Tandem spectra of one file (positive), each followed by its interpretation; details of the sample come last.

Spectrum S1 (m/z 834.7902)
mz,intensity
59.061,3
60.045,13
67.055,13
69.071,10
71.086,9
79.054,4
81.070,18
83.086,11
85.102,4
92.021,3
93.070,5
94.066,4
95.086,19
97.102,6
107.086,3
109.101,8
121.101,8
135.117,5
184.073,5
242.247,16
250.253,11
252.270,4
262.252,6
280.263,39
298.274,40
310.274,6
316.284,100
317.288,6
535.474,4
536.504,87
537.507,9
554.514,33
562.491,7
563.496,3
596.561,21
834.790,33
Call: By mass alone: 121.101 C9H13+, 109.101 C8H13+, 97.102 C7H13+, 95.086 C7H11+, 83.086 C6H11+, 81.070 C6H9+, 71.086 C5H11+, 69.071 C5H9+, 67.055 C5H7+. It comes off at 18.1 min.

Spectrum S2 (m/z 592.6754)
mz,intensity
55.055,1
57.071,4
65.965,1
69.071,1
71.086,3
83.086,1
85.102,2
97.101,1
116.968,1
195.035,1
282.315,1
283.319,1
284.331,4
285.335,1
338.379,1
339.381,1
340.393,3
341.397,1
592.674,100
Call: Ion C41H86N+, likely [M+H]+ of C41H85N; structure open. Estimated probability 0.83. It comes off at 17.2 min.
Annotated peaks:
- 592.674 C41H86N+ precursor
- 338.379 C23H48N+
- 282.315 C19H40N+
- 97.101 C7H13+
- 85.102 C6H13+
- 83.086 C6H11+
- 71.086 C5H11+
- 69.071 C5H9+
- 57.071 C4H9+
- 55.055 C4H7+
Structure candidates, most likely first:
- N-methyl-N-octadecyldocosan-1-amine, CCCCCCCCCCCCCCCCCCCCCCN(C)CCCCCCCCCCCCCCCCCC as [M+H]+ (25%)
- docosyl-heptadecyl-dimethylazanium, CCCCCCCCCCCCCCCCCCCCCC[N+](C)(C)CCCCCCCCCCCCCCCCC as [M]+ (4%)
- something else (71%)

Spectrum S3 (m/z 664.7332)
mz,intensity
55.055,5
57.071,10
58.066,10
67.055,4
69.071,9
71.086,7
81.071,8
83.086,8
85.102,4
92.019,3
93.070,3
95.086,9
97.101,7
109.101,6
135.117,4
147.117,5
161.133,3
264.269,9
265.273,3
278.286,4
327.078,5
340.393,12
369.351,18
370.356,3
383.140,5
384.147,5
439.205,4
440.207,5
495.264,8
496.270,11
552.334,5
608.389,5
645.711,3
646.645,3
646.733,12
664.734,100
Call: By mass alone: 161.133 C12H17+, 147.117 C11H15+, 135.117 C10H15+, 109.101 C8H13+, 97.101 C7H13+, 95.086 C7H11+, 93.070 C7H9+, 85.102 C6H13+, 83.086 C6H11+, 81.071 C6H9+, 71.086 C5H11+, 69.071 C5H9+. It comes off at 17.1 min.

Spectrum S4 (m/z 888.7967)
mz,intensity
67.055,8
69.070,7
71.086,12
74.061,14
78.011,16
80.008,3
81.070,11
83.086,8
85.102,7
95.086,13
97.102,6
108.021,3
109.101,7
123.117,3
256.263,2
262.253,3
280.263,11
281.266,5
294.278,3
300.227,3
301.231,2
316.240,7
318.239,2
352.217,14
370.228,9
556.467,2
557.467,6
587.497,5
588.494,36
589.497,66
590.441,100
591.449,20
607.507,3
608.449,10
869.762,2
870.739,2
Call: By mass alone: 109.101 C8H13+, 97.102 C7H13+, 95.086 C7H11+, 85.102 C6H13+, 83.086 C6H11+, 81.070 C6H9+, 74.061 C3H8NO+, 71.086 C5H11+, 69.070 C5H9+, 67.055 C5H7+. It comes off at 18.2 min.

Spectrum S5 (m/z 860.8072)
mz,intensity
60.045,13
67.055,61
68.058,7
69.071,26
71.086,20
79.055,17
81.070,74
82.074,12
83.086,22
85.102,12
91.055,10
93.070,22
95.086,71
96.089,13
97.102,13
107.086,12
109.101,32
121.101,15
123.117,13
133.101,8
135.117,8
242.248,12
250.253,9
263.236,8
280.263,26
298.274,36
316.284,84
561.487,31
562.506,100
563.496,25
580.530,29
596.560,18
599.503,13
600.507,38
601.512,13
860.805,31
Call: By mass alone: 135.117 C10H15+, 133.101 C10H13+, 123.117 C9H15+, 121.101 C9H13+, 109.101 C8H13+, 107.086 C8H11+, 97.102 C7H13+, 95.086 C7H11+, 93.070 C7H9+, 91.055 C7H7+, 85.102 C6H13+, 83.086 C6H11+, 81.070 C6H9+, 79.055 C6H7+, 71.086 C5H11+, 69.071 C5H9+, 67.055 C5H7+. It comes off at 18.1 min.

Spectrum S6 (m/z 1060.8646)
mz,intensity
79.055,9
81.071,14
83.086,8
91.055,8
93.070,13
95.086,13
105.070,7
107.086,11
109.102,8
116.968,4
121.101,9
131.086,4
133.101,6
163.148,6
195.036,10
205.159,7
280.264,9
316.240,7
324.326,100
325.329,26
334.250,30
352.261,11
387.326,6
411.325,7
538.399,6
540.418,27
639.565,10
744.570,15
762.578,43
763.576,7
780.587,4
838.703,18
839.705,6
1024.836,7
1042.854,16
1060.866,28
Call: By mass alone: 133.101 C10H13+, 121.101 C9H13+, 109.102 C8H13+, 107.086 C8H11+, 105.070 C8H9+, 95.086 C7H11+, 93.070 C7H9+, 91.055 C7H7+, 83.086 C6H11+, 81.071 C6H9+, 79.055 C6H7+. It comes off at 17.5 min.

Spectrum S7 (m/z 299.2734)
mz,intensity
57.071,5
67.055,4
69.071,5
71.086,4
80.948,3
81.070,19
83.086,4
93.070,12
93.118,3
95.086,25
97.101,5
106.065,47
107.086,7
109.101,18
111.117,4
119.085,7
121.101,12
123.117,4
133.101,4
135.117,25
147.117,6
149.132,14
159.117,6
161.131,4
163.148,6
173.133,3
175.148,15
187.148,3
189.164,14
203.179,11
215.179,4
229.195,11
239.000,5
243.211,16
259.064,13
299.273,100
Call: Ion formula C22H35+; adduct and structure open. Estimated probability 0.98. It comes off at 19.1 min.
Annotated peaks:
- 299.273 C22H35+ precursor
- 243.211 C18H27+ (loss of C4H8)
- 229.195 C17H25+ (loss of C5H10)
- 203.179 C15H23+ (loss of C7H12)
- 189.164 C14H21+
- 187.148 C14H19+
- 175.148 C13H19+
- 173.133 C13H17+
- 163.148 C12H19+
- 159.117 C12H15+
- 149.132 C11H17+
- 147.117 C11H15+
- 135.117 C10H15+
- 133.101 C10H13+
- 123.117 C9H15+
- 121.101 C9H13+
- 119.085 C9H11+
- 111.117 C8H15+
- 109.101 C8H13+
- 107.086 C8H11+
- 97.101 C7H13+
- 95.086 C7H11+
- 93.070 C7H9+
- 83.086 C6H11+
- 81.070 C6H9+
- 71.086 C5H11+
- 69.071 C5H9+
- 67.055 C5H7+
- 57.071 C4H9+

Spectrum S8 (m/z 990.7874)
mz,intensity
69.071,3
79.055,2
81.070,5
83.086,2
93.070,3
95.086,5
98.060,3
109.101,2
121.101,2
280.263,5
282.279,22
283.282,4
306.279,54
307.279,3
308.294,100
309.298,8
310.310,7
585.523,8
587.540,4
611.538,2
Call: By mass alone: 95.086 C7H11+, 81.070 C6H9+. It comes off at 16.7 min.

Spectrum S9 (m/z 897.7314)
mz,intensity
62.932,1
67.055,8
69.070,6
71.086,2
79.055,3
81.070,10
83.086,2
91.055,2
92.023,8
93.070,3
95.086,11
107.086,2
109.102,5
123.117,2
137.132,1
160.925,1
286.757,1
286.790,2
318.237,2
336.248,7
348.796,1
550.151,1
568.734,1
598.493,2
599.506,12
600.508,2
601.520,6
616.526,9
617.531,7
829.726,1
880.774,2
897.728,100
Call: By mass alone: 123.117 C9H15+, 109.102 C8H13+, 107.086 C8H11+, 95.086 C7H11+, 93.070 C7H9+, 91.055 C7H7+, 83.086 C6H11+, 81.070 C6H9+, 79.055 C6H7+, 69.070 C5H9+. It comes off at 18.9 min.

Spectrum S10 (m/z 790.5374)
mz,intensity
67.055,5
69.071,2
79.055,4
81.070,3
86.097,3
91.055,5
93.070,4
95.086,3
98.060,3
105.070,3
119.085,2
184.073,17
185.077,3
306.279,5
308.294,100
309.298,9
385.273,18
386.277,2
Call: Ion formula C45H77NO8P+; adduct and structure open. It comes off at 16.7 min.

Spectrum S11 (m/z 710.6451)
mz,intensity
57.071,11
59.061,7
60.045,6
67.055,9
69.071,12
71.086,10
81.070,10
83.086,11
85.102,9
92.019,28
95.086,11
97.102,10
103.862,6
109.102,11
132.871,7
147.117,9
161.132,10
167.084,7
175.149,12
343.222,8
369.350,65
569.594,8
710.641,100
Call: By mass alone: 147.117 C11H15+, 109.102 C8H13+, 97.102 C7H13+, 95.086 C7H11+, 81.070 C6H9+, 71.086 C5H11+, 69.071 C5H9+, 67.055 C5H7+, 60.045 C2H6NO+, 59.061 C2H7N2+. It comes off at 17.8 min.

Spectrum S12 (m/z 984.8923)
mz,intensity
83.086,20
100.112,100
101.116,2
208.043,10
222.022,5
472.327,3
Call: Best ion formula, uncertain: C63H118NO6+. Estimated probability 0.62. It comes off at 18.9 min.
Annotated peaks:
- 83.086 C6H11+

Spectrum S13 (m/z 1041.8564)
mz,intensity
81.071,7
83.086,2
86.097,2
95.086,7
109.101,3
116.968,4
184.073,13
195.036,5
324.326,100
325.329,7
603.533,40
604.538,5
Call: By mass alone: 95.086 C7H11+, 81.071 C6H9+. It comes off at 17.3 min.

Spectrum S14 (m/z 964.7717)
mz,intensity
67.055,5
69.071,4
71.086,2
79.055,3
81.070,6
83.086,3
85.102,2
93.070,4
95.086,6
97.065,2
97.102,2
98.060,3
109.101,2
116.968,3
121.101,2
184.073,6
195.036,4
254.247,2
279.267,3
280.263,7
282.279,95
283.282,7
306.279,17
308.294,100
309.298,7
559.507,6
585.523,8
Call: By mass alone: 95.086 C7H11+, 81.070 C6H9+. It comes off at 16.6 min.

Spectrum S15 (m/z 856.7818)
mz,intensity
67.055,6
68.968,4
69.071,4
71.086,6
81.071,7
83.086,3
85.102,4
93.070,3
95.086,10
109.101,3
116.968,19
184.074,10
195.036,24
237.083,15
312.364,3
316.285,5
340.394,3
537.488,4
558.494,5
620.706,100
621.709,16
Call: By mass alone: 95.086 C7H11+, 81.071 C6H9+, 71.086 C5H11+, 67.055 C5H7+. It comes off at 17.6 min.

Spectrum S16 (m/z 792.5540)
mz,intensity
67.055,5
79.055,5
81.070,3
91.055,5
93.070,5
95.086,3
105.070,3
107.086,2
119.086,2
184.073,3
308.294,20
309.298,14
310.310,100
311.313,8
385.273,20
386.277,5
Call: Ion formula C45H79NO8P+; adduct and structure open. It comes off at 16.7 min.

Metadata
Organism: Homo sapiens
Acquired on: Q-Exactive MS
Study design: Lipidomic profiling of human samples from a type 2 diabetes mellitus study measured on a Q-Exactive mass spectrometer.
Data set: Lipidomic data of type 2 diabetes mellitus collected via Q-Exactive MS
Keywords: metabolomics
